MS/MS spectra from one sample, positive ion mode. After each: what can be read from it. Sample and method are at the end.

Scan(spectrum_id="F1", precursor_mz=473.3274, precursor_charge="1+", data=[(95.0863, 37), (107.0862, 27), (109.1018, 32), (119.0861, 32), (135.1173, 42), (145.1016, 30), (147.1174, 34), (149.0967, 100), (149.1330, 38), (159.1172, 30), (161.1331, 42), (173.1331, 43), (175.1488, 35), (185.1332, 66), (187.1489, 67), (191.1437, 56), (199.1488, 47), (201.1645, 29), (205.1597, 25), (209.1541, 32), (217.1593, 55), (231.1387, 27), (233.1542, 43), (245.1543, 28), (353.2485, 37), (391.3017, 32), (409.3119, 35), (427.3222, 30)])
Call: Losses from the precursor: CH2O2 to 427.3222, CH2O2 + H2O to 409.3119. Fragments with one fitting formula: 173.1331 C13H17+, 161.1331 C12H17+, 159.1172 C12H15+, 149.1330 C11H17+, 147.1174 C11H15+, 145.1016 C11H13+, 135.1173 C10H15+, 119.0861 C9H11+, 109.1018 C8H13+, 107.0862 C8H11+, 95.0863 C7H11+. No confident formula. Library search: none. Eluted at 16.0 min.

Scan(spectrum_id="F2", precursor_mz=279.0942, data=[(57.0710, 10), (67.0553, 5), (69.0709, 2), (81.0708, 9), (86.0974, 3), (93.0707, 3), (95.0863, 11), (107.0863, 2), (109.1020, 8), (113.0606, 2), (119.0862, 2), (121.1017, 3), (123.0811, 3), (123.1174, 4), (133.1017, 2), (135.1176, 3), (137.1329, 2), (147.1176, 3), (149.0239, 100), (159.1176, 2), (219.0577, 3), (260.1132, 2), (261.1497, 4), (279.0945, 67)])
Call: Best ion formula, uncertain: C18H16OP+. The call may need more than this one scan. Some main peaks are unassigned, so the spectrum may be mixed. Eluted at 16.1 min.

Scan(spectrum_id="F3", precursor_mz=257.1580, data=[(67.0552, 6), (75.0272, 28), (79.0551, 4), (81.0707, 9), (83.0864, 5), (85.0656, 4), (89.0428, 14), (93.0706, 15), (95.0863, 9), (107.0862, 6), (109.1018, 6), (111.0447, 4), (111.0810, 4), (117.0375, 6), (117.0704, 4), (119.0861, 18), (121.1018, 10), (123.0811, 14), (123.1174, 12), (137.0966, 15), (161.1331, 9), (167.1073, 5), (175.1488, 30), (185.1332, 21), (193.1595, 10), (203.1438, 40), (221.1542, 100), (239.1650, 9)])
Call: Ranked ion formulas (unconfirmed): C14H25O2S+ 0.82. Assuming C14H25O2S+: assigned ions: 221.1542 C14H21O2+, 203.1438 C14H19O+, 193.1595 C13H21O+, 185.1332 C14H17+, 175.1488 C13H19+, 167.1073 C10H15O2+, 161.1331 C12H17+, 137.0966 C9H13O+, 123.1174 C9H15+, 123.0811 C8H11O+, 121.1018 C9H13+, 119.0861 C9H11+, 117.0704 C9H9+, 117.0375 C5H9OS+, 111.0810 C7H11O+, 111.0447 C6H7O2+, 109.1018 C8H13+, 107.0862 C8H11+, 95.0863 C7H11+, 93.0706 C7H9+, 89.0428 C4H9S+, 85.0656 C5H9O+, 83.0864 C6H11+, 81.0707 C6H9+, 79.0551 C6H7+, 75.0272 C3H7S+, 67.0552 C5H7+. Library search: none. Eluted at 16.1 min.

Scan(spectrum_id="F4", precursor_mz=1033.6273, precursor_charge="1+", data=[(111.0810, 21, "C7H11O+"), (145.1016, 13, "C11H13+"), (159.1173, 12, "C12H15+"), (173.1331, 32, "C13H17+"), (175.1487, 83, "C13H19+"), (187.1487, 29, "C14H19+"), (189.1644, 12, "C14H21+"), (191.1436, 15, "C13H19O+"), (193.1593, 23, "C13H21O+"), (203.1799, 13, "C15H23+"), (205.1590, 12, "C14H21O+"), (215.1438, 27, "C15H19O+"), (217.1593, 16, "C15H21O+"), (219.1385, 23, "C14H19O2+"), (221.1542, 34, "C14H21O2+"), (233.1543, 36, "C15H21O2+"), (237.1488, 21, "C14H21O3+"), (379.3011, 12, "C27H39O+"), (389.2851, 18, "C28H37O+"), (391.3008, 15, "C28H39O+"), (407.2959, 71, "C28H39O2+"), (409.3117, 29, "C28H41O2+"), (417.2801, 18, "C29H37O2+"), (425.3071, 70, "C28H41O3+"), (435.2910, 81, "C29H39O3+"), (453.3017, 100, "C29H41O4+"), (471.3125, 44, "C29H43O5+"), (481.2974, 13, "C30H41O5+")])
Call: Best ion formula, uncertain: C60H89O14+. Eluted at 16.1 min.

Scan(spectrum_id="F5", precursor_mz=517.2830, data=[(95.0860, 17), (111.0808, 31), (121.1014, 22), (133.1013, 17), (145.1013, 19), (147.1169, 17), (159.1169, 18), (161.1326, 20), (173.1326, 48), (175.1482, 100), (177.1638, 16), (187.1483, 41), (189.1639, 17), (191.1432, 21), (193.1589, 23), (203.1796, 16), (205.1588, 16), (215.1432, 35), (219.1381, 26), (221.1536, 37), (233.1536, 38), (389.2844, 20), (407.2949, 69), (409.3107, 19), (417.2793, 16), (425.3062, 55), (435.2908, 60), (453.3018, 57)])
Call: Fragments with one fitting formula: 173.1326 C13H17+, 147.1169 C11H15+, 145.1013 C11H13+, 133.1013 C10H13+, 121.1014 C9H13+, 95.0860 C7H11+. No confident formula. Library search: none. Eluted at 16.2 min.

Scan(spectrum_id="F6", precursor_mz=385.2232, precursor_charge="1+", data=[(81.0707, 54, "C6H9+"), (93.0706, 58, "C7H9+"), (95.0863, 81, "C7H11+"), (97.0657, 45, "C6H9O+"), (105.0705, 34, "C8H9+"), (107.0862, 84, "C8H11+"), (109.1018, 65, "C8H13+"), (113.0604, 37, "C6H9O2+"), (119.0860, 47, "C9H11+"), (121.1018, 63, "C9H13+"), (123.0810, 98, "C8H11O+"), (123.1174, 36, "C9H15+"), (125.0967, 35, "C8H13O+"), (133.1018, 61, "C10H13+"), (135.0813, 36, "C9H11O+"), (135.1174, 74, "C10H15+"), (137.0965, 55, "C9H13O+"), (151.0764, 49, "C9H11O2+"), (151.1124, 100, "C10H15O+"), (167.1073, 36, "C10H15O2+"), (169.0867, 89, "C9H13O3+"), (179.1072, 71, "C11H15O2+"), (203.1438, 81, "C14H19O+"), (221.1543, 89, "C14H21O2+"), (245.1548, 38), (263.1647, 53, "C16H23O3+"), (265.1811, 46, "C16H25O3+"), (303.1968, 51, "C19H27O3+ (CH6O4 lost)")])
Call: C20H33O7+; most likely C20H32O7 as [M+H]+. No structure assigned. Eluted at 16.2 min.

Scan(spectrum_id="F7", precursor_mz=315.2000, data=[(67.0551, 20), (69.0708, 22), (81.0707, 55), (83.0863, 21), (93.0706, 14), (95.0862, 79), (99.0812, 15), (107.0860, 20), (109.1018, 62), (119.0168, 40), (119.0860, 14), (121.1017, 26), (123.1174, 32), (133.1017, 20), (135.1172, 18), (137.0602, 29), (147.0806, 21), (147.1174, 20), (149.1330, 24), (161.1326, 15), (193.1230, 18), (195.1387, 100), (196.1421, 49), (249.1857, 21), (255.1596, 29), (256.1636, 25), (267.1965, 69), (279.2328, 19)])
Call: Losses from the precursor: CH4S to 267.1965. Fragments with one fitting formula: 149.1330 C11H17+, 135.1172 C10H15+, 123.1174 C9H15+, 121.1017 C9H13+, 109.1018 C8H13+, 107.0860 C8H11+, 99.0812 C6H11O+, 95.0862 C7H11+, 93.0706 C7H9+, 83.0863 C6H11+, 81.0707 C6H9+, 69.0708 C5H9+, 67.0551 C5H7+. Ranked ion formulas (unconfirmed): C17H31O3S+ 0.28. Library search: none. Eluted at 16.2 min.

Scan(spectrum_id="F8", precursor_mz=313.2015, data=[(71.0865, 20, "C5H11+"), (81.0708, 23, "C6H9+"), (83.0863, 17, "C6H11+"), (93.0707, 16, "C7H9+"), (95.0863, 30, "C7H11+"), (99.0812, 35, "C6H11O+"), (107.0862, 21, "C8H11+"), (109.1019, 28, "C8H13+"), (111.0813, 18, "C7H11O+"), (121.1018, 28, "C9H13+"), (123.0810, 21, "C8H11O+"), (125.0967, 20, "C8H13O+"), (133.1017, 22, "C10H13+"), (135.1174, 28, "C10H15+"), (137.0602, 82, "C8H9O2+"), (137.0964, 17, "C9H13O+"), (141.1279, 33, "C9H17O+"), (147.1174, 17, "C11H15+"), (149.1330, 17, "C11H17+"), (163.1123, 17, "C11H15O+"), (169.1229, 24, "C10H17O2+"), (195.1388, 36, "C12H19O2+"), (203.1803, 17, "C15H23+"), (231.1753, 25, "C16H23O+ (CH6O4 lost)"), (249.1857, 28, "C16H25O2+ (CH2O2 + H2O lost)"), (277.1811, 100, "C17H25O3+ (2 H2O lost)"), (277.2172, 74), (295.2277, 62)])
Call: C17H29O5+; most likely C17H28O5 as [M+H]+. No structure assigned. Eluted at 16.2 min.

Scan(spectrum_id="F9", precursor_mz=267.0997, data=[(67.0552, 35, "C5H7+"), (69.0709, 33, "C5H9+"), (81.0707, 68, "C6H9+"), (83.0864, 35, "C6H11+"), (95.0499, 40, "C6H7O+"), (95.0863, 90, "C7H11+"), (97.0655, 38, "C6H9O+"), (98.9849, 57), (107.0863, 44, "C8H11+"), (109.0655, 33, "C7H9O+"), (109.1018, 100, "C8H13+"), (119.0861, 31, "C9H11+"), (121.1018, 50, "C9H13+"), (123.0811, 62, "C8H11O+"), (123.1172, 37, "C9H15+"), (133.1015, 35, "C10H13+"), (135.0810, 69, "C9H11O+"), (135.1174, 38, "C10H15+"), (137.0965, 30, "C9H13O+"), (147.1171, 37, "C11H15+"), (169.0869, 37, "C9H13O3+ (C3H2N2O2 lost)"), (175.0760, 41, "C11H11O2+ (CH4N2O3 lost)"), (193.0866, 83, "C11H13O3+ (CH2N2O2 lost)"), (203.1438, 41), (213.1284, 30), (231.1390, 74), (249.1489, 36), (249.1863, 34)])
Call: Best ion formula, uncertain: C12H15N2O5+. The call may need more than this one scan. Eluted at 16.2 min.
Ranked candidates for C12H14N2O5 [M+H]+: Aminobenzoyl-glutamate, Nc1ccc(C(=O)NC(CCC(=O)O)C(=O)O)cc1, p=0.44 | none of these, p=0.56

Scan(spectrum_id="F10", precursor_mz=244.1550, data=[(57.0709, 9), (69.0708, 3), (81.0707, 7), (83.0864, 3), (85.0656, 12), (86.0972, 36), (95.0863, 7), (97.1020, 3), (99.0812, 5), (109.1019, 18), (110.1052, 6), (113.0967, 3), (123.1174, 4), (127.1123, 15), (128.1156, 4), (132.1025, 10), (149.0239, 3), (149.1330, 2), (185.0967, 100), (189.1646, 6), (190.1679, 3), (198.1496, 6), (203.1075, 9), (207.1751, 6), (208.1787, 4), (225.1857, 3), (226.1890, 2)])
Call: Composition C12H22NO4+; not identified further. Some main peaks are unassigned, so the spectrum may be mixed. Eluted at 16.3 min.

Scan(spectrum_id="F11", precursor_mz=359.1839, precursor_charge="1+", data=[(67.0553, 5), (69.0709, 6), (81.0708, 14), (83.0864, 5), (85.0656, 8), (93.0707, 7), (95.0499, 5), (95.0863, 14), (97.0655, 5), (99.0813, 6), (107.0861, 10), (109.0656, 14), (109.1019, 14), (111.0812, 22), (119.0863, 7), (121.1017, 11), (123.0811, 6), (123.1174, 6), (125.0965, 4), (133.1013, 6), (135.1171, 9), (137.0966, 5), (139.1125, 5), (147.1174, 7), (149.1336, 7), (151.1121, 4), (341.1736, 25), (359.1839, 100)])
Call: Losses from the precursor: H2O to 341.1736. Fragments with one fitting formula: 149.1336 C11H17+, 147.1174 C11H15+, 139.1125 C9H15O+, 135.1171 C10H15+, 133.1013 C10H13+, 123.1174 C9H15+, 123.0811 C8H11O+, 121.1017 C9H13+, 119.0863 C9H11+, 111.0812 C7H11O+, 109.1019 C8H13+, 109.0656 C7H9O+, 107.0861 C8H11+, 99.0813 C6H11O+, 97.0655 C6H9O+, 95.0863 C7H11+, 95.0499 C6H7O+, 93.0707 C7H9+, 85.0656 C5H9O+, 83.0864 C6H11+, 81.0708 C6H9+, 69.0709 C5H9+, 67.0553 C5H7+. Ranked ion formulas (unconfirmed): C16H27N2O7+ 0.14. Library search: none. Eluted at 16.3 min.

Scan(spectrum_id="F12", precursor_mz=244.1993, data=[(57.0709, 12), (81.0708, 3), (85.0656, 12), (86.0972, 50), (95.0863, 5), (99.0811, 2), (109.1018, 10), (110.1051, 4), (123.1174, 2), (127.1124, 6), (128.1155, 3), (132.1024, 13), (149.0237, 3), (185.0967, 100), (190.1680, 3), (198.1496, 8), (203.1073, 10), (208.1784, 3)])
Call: No confident formula. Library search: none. Eluted at 16.3 min.

Scan(spectrum_id="F13", precursor_mz=369.2284, data=[(57.0710, 38, "C4H9+"), (69.0708, 44, "C5H9+"), (81.0708, 46, "C6H9+"), (83.0864, 47, "C6H11+"), (93.0705, 37, "C7H9+"), (95.0863, 68, "C7H11+"), (97.0657, 50, "C6H9O+"), (99.0448, 29, "C5H7O2+"), (107.0862, 54, "C8H11+"), (109.1017, 55, "C8H13+"), (111.0811, 31, "C7H11O+"), (111.1176, 28, "C8H15+"), (121.1018, 69, "C9H13+"), (123.0810, 74, "C8H11O+"), (123.1173, 35, "C9H15+"), (137.0967, 50, "C9H13O+"), (139.1124, 34, "C9H15O+"), (149.0966, 38, "C10H13O+"), (151.0759, 30, "C9H11O2+"), (165.0918, 45, "C10H13O2+"), (167.1075, 30, "C10H15O2+"), (217.1231, 44), (231.1388, 37), (269.1908, 30, "C19H25O+"), (287.2018, 100, "C19H27O2+ (CH6O4 lost)"), (315.1979, 50, "C20H27O3+ (3 H2O lost)"), (333.2079, 58, "C20H29O4+ (2 H2O lost)"), (351.2335, 27)])
Call: Best ion formula, uncertain: C20H33O6+. Eluted at 16.4 min.

Scan(spectrum_id="F14", precursor_mz=267.1598, data=[(67.0553, 37, "C5H7+"), (69.0709, 24, "C5H9+"), (81.0708, 63, "C6H9+"), (83.0864, 31, "C6H11+"), (93.0706, 31, "C7H9+"), (95.0863, 98, "C7H11+"), (97.0654, 21, "C6H9O+"), (97.1020, 20, "C7H13+"), (98.9849, 88), (107.0862, 38, "C8H11+"), (109.0656, 17, "C7H9O+"), (109.1019, 77, "C8H13+"), (111.0811, 18, "C7H11O+"), (113.0604, 18, "C6H9O2+"), (119.0863, 23, "C9H11+"), (121.1018, 71, "C9H13+"), (123.0812, 21, "C8H11O+"), (123.1175, 36, "C9H15+"), (133.1015, 22, "C10H13+"), (135.1174, 100, "C10H15+"), (147.1173, 25, "C11H15+"), (149.1330, 58, "C11H17+"), (175.0762, 31), (175.1492, 19, "C13H19+ (C2H4O4 lost)"), (203.1440, 15, "C14H19O+ (CH2O2 + H2O lost)"), (231.1386, 34, "C15H19O2+ (2 H2O lost)"), (231.2115, 28), (249.2221, 33)])
Call: C15H23O4+; most likely C15H22O4 as [M+H]+. No structure assigned. Eluted at 16.4 min.

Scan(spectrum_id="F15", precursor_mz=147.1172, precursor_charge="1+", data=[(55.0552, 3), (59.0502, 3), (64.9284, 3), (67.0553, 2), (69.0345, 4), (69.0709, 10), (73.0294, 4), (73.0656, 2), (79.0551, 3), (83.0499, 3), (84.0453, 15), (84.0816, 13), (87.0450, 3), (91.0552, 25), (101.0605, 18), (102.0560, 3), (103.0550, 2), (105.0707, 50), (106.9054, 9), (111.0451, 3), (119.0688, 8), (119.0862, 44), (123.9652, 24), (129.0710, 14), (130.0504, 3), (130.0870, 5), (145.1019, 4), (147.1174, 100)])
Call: Losses from the precursor: C2H4 to 119.0862, C3H6 to 105.0707, C4H8 to 91.0552, C6H6 to 69.0709. Fragments with one fitting formula: 145.1019 C11H13+, 119.0862 C9H11+, 105.0707 C8H9+, 91.0552 C7H7+, 79.0551 C6H7+, 69.0709 C5H9+, 55.0552 C4H7+. Possible markers: 91.0552 (benzyl or tropylium). No confident formula. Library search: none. Eluted at 16.4 min.

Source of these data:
Organism: Mus musculus
Acquired on: Q-Exactive
Study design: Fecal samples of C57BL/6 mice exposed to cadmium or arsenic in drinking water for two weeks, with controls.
Material: feces
Strain: C57BL/6
Method: nanoLC Q-Exactive positive DDA
Medium: drinking water
Time: 2 weeks exposure
Dataset: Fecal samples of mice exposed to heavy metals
